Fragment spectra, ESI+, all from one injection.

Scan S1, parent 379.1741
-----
379.1761 / 10000 [C20H27O7+ precursor]
361.1654 / 1110 [C20H25O6+ (H2O lost)]
333.1678 / 3555
301.1464 / 641
285.1494 / 670 [C18H21O3+ (C2H6O4 lost)]
273.1497 / 746
257.1516 / 1017
255.1377 / 942 [C17H19O2+ (C3H8O5 lost)]
247.0958 / 921 [C14H15O4+ (C6H12O3 lost)]
239.1432 / 879 [C17H19O+ (C3H8O6 lost)]
227.1425 / 1104 [C16H19O+ (C4H8O6 lost)]
217.0845 / 612
207.0648 / 686 [C11H11O4+ (C9H16O3 lost)]
199.1120 / 695 [C14H15O+ (C6H12O6 lost)]
181.0490 / 640 [C9H9O4+ (C11H18O3 lost)]
143.0856 / 677 [C11H11+]
123.1176 / 504 [C9H15+]
100.0433 / 569
-----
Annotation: Best ion formula, uncertain: C20H27O7+. (p = 0.75). RT = 3.4 min

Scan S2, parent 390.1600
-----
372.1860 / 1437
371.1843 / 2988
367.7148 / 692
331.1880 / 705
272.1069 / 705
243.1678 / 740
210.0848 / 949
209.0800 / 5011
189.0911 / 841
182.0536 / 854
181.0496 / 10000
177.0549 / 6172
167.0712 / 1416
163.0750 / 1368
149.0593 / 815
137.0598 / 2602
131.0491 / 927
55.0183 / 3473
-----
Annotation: Small ions: 137.0598 C8H9O2+, 55.0183 C3H3O+. Formula: undetermined. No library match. RT = 3.9 min

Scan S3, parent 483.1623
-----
483.1624 / 10000 [C24H28NaO9+ precursor]
408.1183 / 1494 [C21H21NaO7+•]
193.7881 / 241
140.0680 / 190
125.0276 / 212
-----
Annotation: C24H28NaO9+; most likely C24H28O9 as [M+Na]+. No structure assigned. Another ion of the same compound would help confirm this. (p = 0.82). RT = 3.8 min

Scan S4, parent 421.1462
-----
421.1460 / 10000 [C19H26NaO9+ precursor]
413.4182 / 109
271.0962 / 103 [C16H15O4+ (C3H11NaO5 lost)]
225.0182 / 108
219.7655 / 107
181.0492 / 145 [C9H9O4+]
173.8370 / 91
153.0078 / 91
137.0595 / 1049 [C8H9O2+]
123.8932 / 99
107.0492 / 141 [C7H7O+]
61.9272 / 83
-----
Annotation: Best ion formula, uncertain: C19H26NaO9+. (p = 0.65). RT = 3.1 min

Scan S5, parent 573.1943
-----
573.1952 / 10000 [C27H34NaO12+ precursor]
411.1420 / 698 [C21H24NaO7+ (C6H10O5 lost)]
410.1339 / 476 [C21H23NaO7+•]
370.8453 / 312
355.7673 / 303
185.0421 / 1566 [C6H10NaO5+]
84.0115 / 297
74.9611 / 259
70.9170 / 279
-----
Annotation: C27H34NaO12+; most likely C27H34O12 as [M+Na]+. No structure assigned. (p = 0.71). RT = 3.2 min.
Ranked candidates for C27H34O12 [M+Na]+: Tracheloside, COc1ccc(CC2COC(=O)C2(O)Cc2ccc(OC3OC(CO)C(O)C(O)C3O)c(OC)c2)cc1OC, p=33%; Isoeucommin A, COc1cc(C2OCC3C(c4cc(OC)c(O)c(OC)c4)OCC23)ccc1OC1OC(CO)C(O)C(O)C1O, p=5%; not listed, p=62%

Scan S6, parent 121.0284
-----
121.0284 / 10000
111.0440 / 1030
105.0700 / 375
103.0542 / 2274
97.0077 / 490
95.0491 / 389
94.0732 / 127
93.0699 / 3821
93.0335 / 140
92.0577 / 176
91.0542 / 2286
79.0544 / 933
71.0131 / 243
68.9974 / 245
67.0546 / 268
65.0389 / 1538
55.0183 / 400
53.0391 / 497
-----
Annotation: The ion is C7H5O2+. RT = 3.6 min

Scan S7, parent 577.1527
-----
577.1469 / 1626 [C25H30NaO14+ precursor]
416.1039 / 1242
415.0997 / 10000 [C19H20NaO9+ (C6H10O5 lost)]
383.0724 / 1742
287.0533 / 361
202.0600 / 391
143.0102 / 310
-----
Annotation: Best ion formula, uncertain: C25H30NaO14+. (p = 0.88). RT = 3.6 min

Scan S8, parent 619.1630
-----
619.1628 / 2700 [C27H32NaO15+ precursor]
595.0669 / 230
484.0997 / 214
458.1138 / 1753
457.1101 / 10000 [C21H22NaO10+ (C6H10O5 lost)]
425.0817 / 1917
359.3580 / 222
348.1155 / 447
347.1120 / 1893 [C18H19O7+]
263.0524 / 951 [C11H12NaO6+]
183.9501 / 205
181.0490 / 1704 [C9H9O4+]
163.0387 / 1093 [C9H7O3+]
151.0388 / 792 [C8H7O3+]
-----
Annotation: C27H32NaO15+; most likely C27H32O15 as [M+Na]+. No structure assigned. (p = 0.75). RT = 3.7 min

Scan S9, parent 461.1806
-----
369.1315 / 2499
368.1252 / 2277 [C21H20O6+•]
357.1320 / 1381
351.1226 / 2395 [C21H19O5+ (C3H10O4 lost)]
339.1229 / 3093 [C20H19O5+ (C4H10O4 lost)]
337.1064 / 3772
319.0961 / 1190
307.0956 / 3206
305.0812 / 2515
293.0817 / 939
279.1006 / 2720 [C18H15O3+ (C6H14O6 lost)]
247.0755 / 1042 [C17H11O2+]
215.0699 / 3564 [C13H11O3+]
203.0710 / 5059 [C12H11O3+]
195.0652 / 2573 [C10H11O4+]
167.0704 / 10000 [C9H11O3+]
155.0707 / 1034 [C8H11O3+]
107.0489 / 1146 [C7H7O+]
-----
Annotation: C24H29O9+; most likely C24H28O9 as [M+H]+. No structure assigned. (p = 0.87). RT = 3.8 min

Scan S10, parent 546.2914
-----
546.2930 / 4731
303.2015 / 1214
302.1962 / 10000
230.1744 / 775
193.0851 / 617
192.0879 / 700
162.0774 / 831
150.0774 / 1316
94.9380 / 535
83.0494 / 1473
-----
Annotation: Small ions: 162.0774 C7H8N5+, 150.0774 C6H8N5+, 83.0494 C5H7O+. Formula: undetermined. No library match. RT = 3.8 min

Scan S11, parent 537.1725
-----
537.1724 / 5542 [C27H30NaO10+ precursor]
507.1599 / 1200
391.2164 / 228
364.3203 / 217
256.2436 / 251
176.0398 / 326
175.0366 / 10000 [C8H8NaO3+]
137.0602 / 398
-----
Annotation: C27H30NaO10+; most likely C27H30O10 as [M+Na]+. No structure assigned. (p = 0.86). RT = 3.1 min.
Ranked candidates for C27H30O10 [M+Na]+: COc1cc(C(CO)C(=O)c2ccc(OC(CO)C(O)c3ccc(O)c(OC)c3)c(OC)c2)ccc1O, p=23%; not listed, p=77%

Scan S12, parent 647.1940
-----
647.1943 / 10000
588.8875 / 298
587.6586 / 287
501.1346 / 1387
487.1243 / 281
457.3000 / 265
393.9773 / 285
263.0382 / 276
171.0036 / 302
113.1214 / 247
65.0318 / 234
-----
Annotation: Best ion formula, uncertain: C29H36NaO15+. RT = 3.2 min

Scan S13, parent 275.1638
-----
275.1635 / 10000 [C17H23O3+ precursor]
229.1584 / 3599 [C16H21O+ (CH2O2 lost)]
173.0963 / 1630 [C12H13O+ (C5H10O2 lost)]
159.0804 / 1481 [C11H11O+ (C6H12O2 lost)]
147.1167 / 1268 [C11H15+ (C6H8O3 lost)]
147.0803 / 5796 [C10H11O+ (C7H12O2 lost)]
145.1016 / 1030 [C11H13+ (C6H10O3 lost)]
133.1009 / 1531 [C10H13+ (C7H10O3 lost)]
133.0647 / 2129 [C9H9O+ (C8H14O2 lost)]
131.0855 / 846 [C10H11+ (C7H12O3 lost)]
121.0647 / 1147 [C8H9O+ (C9H14O2 lost)]
119.0855 / 934 [C9H11+ (C8H12O3 lost)]
109.1012 / 1396 [C8H13+ (C9H10O3 lost)]
107.0491 / 3008 [C7H7O+ (C10H16O2 lost)]
105.0700 / 1270 [C8H9+ (C9H14O3 lost)]
97.0647 / 802 [C6H9O+ (C11H14O2 lost)]
95.0857 / 990 [C7H11+ (C10H12O3 lost)]
91.0541 / 853 [C7H7+ (C10H16O3 lost)]
-----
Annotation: Tentatively Podocarpic acid, CC1(C(=O)O)CCCC2(C)c3cc(O)ccc3CCC12 (C17H22O3, [M+H]+). (p = 0.54). RT = 3.5 min.
Ranked candidates for C17H22O3 [M+H]+: Podocarpic acid, CC1(C(=O)O)CCCC2(C)c3cc(O)ccc3CCC12, p=54%; 13-Hydroxy-8,11,13-podocarpatrien-18-oic acid, CC1(C(=O)O)CCCC2(C)c3ccc(O)cc3CCC12, p=16%; not listed, p=30%

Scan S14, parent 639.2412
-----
639.2433 / 10000 [C32H40NaO12+ precursor]
602.6946 / 736
412.1490 / 4456 [C21H25NaO7+•]
411.1405 / 745 [C21H24NaO7+]
408.2577 / 908
397.1293 / 1081 [C22H21O7+]
394.1379 / 749 [C21H23NaO6+•]
382.1357 / 728
205.0461 / 976
189.0524 / 5156 [C9H10NaO3+]
159.0404 / 739
149.9437 / 657
128.1725 / 591
75.0990 / 693
65.0776 / 555
-----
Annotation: C32H40NaO12+; most likely C32H40O12 as [M+Na]+. No structure assigned. This scan alone may not settle the call. (p = 0.92). RT = 3.8 min.
Ranked candidates for C32H40O12 [M+Na]+: COc1cc(C(O)C(CO)Oc2c(OC)cc(C3Oc4c(OC)cc(CCCO)cc4C3CO)cc2OC)cc(OC)c1O (in silico), p=15%; not listed, p=85%

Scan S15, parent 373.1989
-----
373.1988 / 10000 [C20H30NaO5+ precursor]
355.1891 / 157 [C20H28NaO4+ (H2O lost)]
343.1174 / 870
263.1077 / 182
196.0723 / 729 [C10H12O4+•]
179.0684 / 345
178.0622 / 1495 [C10H10O3+•]
177.0543 / 397 [C10H9O3+ (C10H21NaO2 lost)]
167.0710 / 267 [C9H11O3+]
153.0547 / 377 [C8H9O3+]
151.0392 / 2229 [C8H7O3+]
137.0593 / 217 [C8H9O2+]
107.0487 / 171 [C7H7O+]
105.0690 / 160 [C8H9+]
95.0491 / 223 [C6H7O+]
73.0181 / 134
55.0184 / 124 [C3H3O+]
-----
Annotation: C20H30NaO5+; most likely C20H30O5 as [M+Na]+. No structure assigned. (p = 0.78). RT = 3.8 min

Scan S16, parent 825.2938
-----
676.2124 / 335
619.2339 / 307
429.1526 / 433 [C21H26NaO8+]
416.1427 / 254
415.1370 / 1179 [C20H24NaO8+]
300.8427 / 240
232.0698 / 345
219.0639 / 1757
218.0551 / 475
206.0500 / 327
205.0472 / 10000 [C9H10NaO4+]
197.0475 / 247
175.0378 / 269
79.9765 / 209
-----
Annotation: Best ion formula, uncertain: C40H50NaO17+. (p = 0.51). RT = 3.3 min

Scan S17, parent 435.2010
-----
417.1535 / 5391
361.1648 / 2253 [C20H25O6+ (C3H6O2 lost)]
360.1573 / 4854 [C20H24O6+•]
317.1402 / 1929
315.1219 / 1121 [C18H19O5+ (C5H12O3 lost)]
285.1113 / 2764 [C17H17O4+ (C6H14O4 lost)]
263.0921 / 1332 [C14H15O5+ (C9H16O3 lost)]
233.0807 / 7534 [C13H13O4+]
221.0818 / 1298 [C12H13O4+]
207.1026 / 798 [C12H15O3+]
189.0910 / 7095 [C12H13O2+]
181.0858 / 7729 [C10H13O3+]
181.0496 / 7700 [C9H9O4+]
167.0704 / 10000 [C9H11O3+]
161.0603 / 1953 [C10H9O2+]
157.0653 / 787 [C11H9O+]
151.0756 / 1614 [C9H11O2+]
107.0494 / 2302 [C7H7O+]
-----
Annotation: C23H31O8+; most likely C23H30O8 as [M+H]+. No structure assigned. (p = 0.76). RT = 3.4 min

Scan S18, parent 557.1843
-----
557.1768 / 4797
395.1310 / 10000 [C17H24NaO9+ (C6H10O5 lost)]
255.0077 / 818
158.1574 / 683
138.1584 / 637
122.9961 / 732
58.8920 / 604
-----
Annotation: Best ion formula, uncertain: C23H34NaO14+. (p = 0.71). RT = 3.1 min

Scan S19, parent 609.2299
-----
609.2296 / 10000 [C31H38NaO11+ precursor]
425.1570 / 250 [C22H26NaO7+ (C9H12O4 lost)]
413.1544 / 1131
412.1488 / 5752 [C21H25NaO7+•]
411.1395 / 952
410.1348 / 406
398.1295 / 237
397.1259 / 1476 [C20H22NaO7+]
395.1438 / 254
394.1381 / 1273 [C21H23NaO6+•]
393.1279 / 271
383.1468 / 586 [C20H24NaO6+]
382.1383 / 1172 [C20H23NaO6+•]
381.1302 / 292 [C20H22NaO6+]
379.1154 / 617 [C20H20NaO6+]
367.1145 / 320 [C19H20NaO6+]
363.1213 / 368 [C20H20NaO5+]
189.0523 / 666 [C9H10NaO3+]
-----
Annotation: Tentatively COc1cc(C(O)C(CO)Oc2c(OC)cc(C3Oc4c(OC)cc(CCCO)cc4C3CO)cc2OC)ccc1O (C31H38O11, [M+Na]+). Class: 2-arylbenzofuran flavonoids. (p = 0.57). RT = 3.8 min.
Ranked candidates for C31H38O11 [M+Na]+: COc1cc(C(O)C(CO)Oc2c(OC)cc(C3Oc4c(OC)cc(CCCO)cc4C3CO)cc2OC)ccc1O, p=57%; COc1cc(CC2COC(c3cc(OC)c(OC(CO)C(O)c4ccc(O)c(OC)c4)c(OC)c3)C2CO)ccc1O, p=9%; COc1ccc(C(O)C(CO)Oc2c(OC)cc(C3Oc4c(OC)cc(CCCO)cc4C3CO)cc2OC)cc1O, p=6%; COc1cc(C(O)C(CO)Oc2c(OC)cc(C3OC(CO)c4cc(CCCO)cc(OC)c43)cc2OC)ccc1O, p=5%; not listed, p=23%

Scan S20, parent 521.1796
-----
469.5285 / 265
412.8540 / 206
383.1496 / 2394 [C22H23O6+ (C7H6O3 lost)]
351.1238 / 1061 [C21H19O5+ (C8H10O4 lost)]
323.1277 / 415 [C20H19O4+ (C9H10O5 lost)]
295.9810 / 225
291.1004 / 757
137.0596 / 1183 [C8H9O2+]
122.0316 / 235
121.0284 / 10000 [C7H5O2+]
-----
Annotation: C29H29O9+; most likely C29H28O9 as [M+H]+. No structure assigned. (p = 0.70). RT = 3.7 min

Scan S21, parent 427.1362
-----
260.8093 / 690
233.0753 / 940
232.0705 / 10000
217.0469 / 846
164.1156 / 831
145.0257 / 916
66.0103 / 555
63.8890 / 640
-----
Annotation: Formula: undetermined. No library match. RT = 3.6 min

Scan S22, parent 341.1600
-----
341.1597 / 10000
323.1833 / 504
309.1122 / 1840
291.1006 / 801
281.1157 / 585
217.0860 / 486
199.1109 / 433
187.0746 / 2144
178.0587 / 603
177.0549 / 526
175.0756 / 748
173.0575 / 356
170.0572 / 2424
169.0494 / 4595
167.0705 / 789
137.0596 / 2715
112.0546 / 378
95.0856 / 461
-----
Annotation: Small ions: 169.0494 C8H9O4+, 167.0705 C9H11O3+, 95.0856 C7H11+. Formula: undetermined. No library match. RT = 3.4 min

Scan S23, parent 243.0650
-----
243.0652 / 4487 [C14H11O4+ precursor]
225.1288 / 770
216.0744 / 600
215.1432 / 259
215.0702 / 9370 [C13H11O3+ (CO lost)]
201.0915 / 272
197.1332 / 621
197.0600 / 542 [C13H9O2+ (CH2O2 lost)]
187.0765 / 498
183.1172 / 292
183.0814 / 241
159.0809 / 219
157.1017 / 205
155.0863 / 470 [C12H11+ (C2O4 lost)]
150.0272 / 227
149.0233 / 10000 [C8H5O3+ (C6H6O lost)]
121.0287 / 629 [C7H5O2+ (C7H6O2 lost)]
95.0855 / 294
-----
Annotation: C14H11O4+; most likely C14H10O4 as [M+H]+. No structure assigned. (p = 0.85). RT = 3.4 min.
Ranked candidates for C14H10O4 [M+H]+: 6-hydroxy-3-(4-hydroxyphenyl)-3H-1-benzofuran-2-one, O=C1Oc2cc(O)ccc2C1c1ccc(O)cc1, p=22%; not listed, p=78%

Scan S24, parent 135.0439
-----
135.0440 / 10000 [C8H7O2+ precursor]
119.0856 / 190
117.0697 / 995
117.0336 / 2571 [C8H5O+ (H2O lost)]
107.0855 / 5063
107.0492 / 2996 [C7H7O+ (CO lost)]
106.0733 / 1013
105.0698 / 989
93.0699 / 3518
92.0575 / 183
91.0541 / 1313 [C7H7+ (CO2 lost)]
89.0386 / 3252 [C7H5+ (CH2O2 lost)]
81.0701 / 293
79.0544 / 4480 [C6H7+ (C2O2 lost)]
67.0546 / 577
55.0547 / 219
55.0183 / 1143 [C3H3O+ (C5H4O lost)]
53.0390 / 567 [C4H5+ (C4H2O2 lost)]
-----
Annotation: C8H7O2+; most likely C8H6O2 as [M+H]+. No structure assigned. (p = 0.81). RT = 3.2 min.
Ranked candidates for C8H6O2 [M+H]+: Phthalide, O=C1OCc2ccccc21, p=5%; cycloocta-2,5,7-triene-1,4-dione, O=c1ccccc(=O)cc1, p=5%; 4H-1-benzofuran-2-one, O=C1C=C2CC=CC=C2O1, p=4%; Phthalaldehyde, O=Cc1ccccc1C=O, p=3%; not listed, p=83%

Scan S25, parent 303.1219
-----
303.1207 / 1067 [C17H19O5+ precursor]
257.1895 / 540
179.0701 / 2485 [C10H11O3+ (C7H8O2 lost)]
151.0753 / 3901 [C9H11O2+ (C8H8O3 lost)]
151.0389 / 893 [C8H7O3+ (C9H12O2 lost)]
148.0477 / 460
147.0440 / 10000 [C9H7O2+ (C8H12O3 lost)]
137.0594 / 417 [C8H9O2+ (C9H10O3 lost)]
119.0491 / 338
91.0541 / 246
-----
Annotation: [M+H]+ of C17H18O5; a weak lead is 1,2-bis(4-hydroxy-3-methoxyphenyl)propan-1-one, COc1cc(C(=O)C(C)c2ccc(O)c(OC)c2)ccc1O or something close to it. (p = 0.50). RT = 3.4 min.
Ranked candidates for C17H18O5 [M+H]+: 1,2-bis(4-hydroxy-3-methoxyphenyl)propan-1-one, COc1cc(C(=O)C(C)c2ccc(O)c(OC)c2)ccc1O, p=35%; 2-methoxy-5-[1-(6-methoxy-1,3-benzodioxol-5-yl)ethyl]phenol, COc1ccc(C(C)c2cc3c(cc2OC)OCO3)cc1O, p=5%; not listed, p=60%

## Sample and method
Source given for the study: C57BL/6N
MS platform: Q Exactive
Preparation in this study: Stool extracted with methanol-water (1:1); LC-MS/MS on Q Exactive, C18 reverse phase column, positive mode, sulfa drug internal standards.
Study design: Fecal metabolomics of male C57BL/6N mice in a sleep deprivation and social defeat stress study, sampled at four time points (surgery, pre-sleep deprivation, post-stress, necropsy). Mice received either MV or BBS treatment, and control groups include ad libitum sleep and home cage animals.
Latitude and longitude as deposited: 42.06 N, 87.67 W
Method: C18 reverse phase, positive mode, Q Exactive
Extract: methanol-water (1:1)
Time: surgery
Material: rodent bedding
Data set: ONR Primary - Stool
Accession: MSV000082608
